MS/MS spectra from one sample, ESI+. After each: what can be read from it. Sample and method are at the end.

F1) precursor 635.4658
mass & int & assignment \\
335.2572 & 63 &  \\
336.2699 & 21 &  \\
357.2382 & 34 & C21H34NaO3+ \\
633.4589 & 22 &  \\
635.4650 & 1000 &  \\
Best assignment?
Best ion formula, uncertain: C39H64NaO5+. It comes off at 652 s.

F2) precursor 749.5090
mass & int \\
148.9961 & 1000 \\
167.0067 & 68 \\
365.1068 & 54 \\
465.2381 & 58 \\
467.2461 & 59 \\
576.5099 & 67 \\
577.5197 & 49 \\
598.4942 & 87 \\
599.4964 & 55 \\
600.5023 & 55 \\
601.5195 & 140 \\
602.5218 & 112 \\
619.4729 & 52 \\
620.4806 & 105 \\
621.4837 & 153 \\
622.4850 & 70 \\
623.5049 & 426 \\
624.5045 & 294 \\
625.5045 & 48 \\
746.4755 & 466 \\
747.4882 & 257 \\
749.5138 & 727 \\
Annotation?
The ion is C41H75NaO8P+. It comes off at 666 s.

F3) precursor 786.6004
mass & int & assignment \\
86.0958 & 11 &  \\
146.9821 & 39 &  \\
158.9647 & 33 &  \\
184.0730 & 1000 & C5H15NO4P+ \\
185.0756 & 70 &  \\
185.9924 & 12 &  \\
198.9719 & 12 &  \\
216.9209 & 13 &  \\
226.9494 & 42 &  \\
310.9264 & 13 &  \\
388.8528 & 11 &  \\
439.2181 & 16 &  \\
446.8993 & 11 &  \\
504.2475 & 15 &  \\
578.5266 & 13 &  \\
600.4976 & 21 &  \\
724.4840 & 17 &  \\
741.4493 & 14 &  \\
742.4578 & 11 &  \\
783.5731 & 43 &  \\
784.4843 & 193 &  \\
786.6000 & 117 & C44H85NO8P+ precursor \\
Best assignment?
The ion is C44H85NO8P+. Class: Glycerophospholipids. This scan alone may not settle the call. It comes off at 787 s.

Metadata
Source given for the study: food metagenome
Instrument: maXis
Preparation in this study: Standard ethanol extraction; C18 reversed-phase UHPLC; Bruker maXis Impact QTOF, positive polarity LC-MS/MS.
Sample: extract: ethanol; material: purple carrot; method: C18 RP-UHPLC, positive mode, maXis Impact
Data set: GFOP - Food - Plate20 fruit/veg
Tags: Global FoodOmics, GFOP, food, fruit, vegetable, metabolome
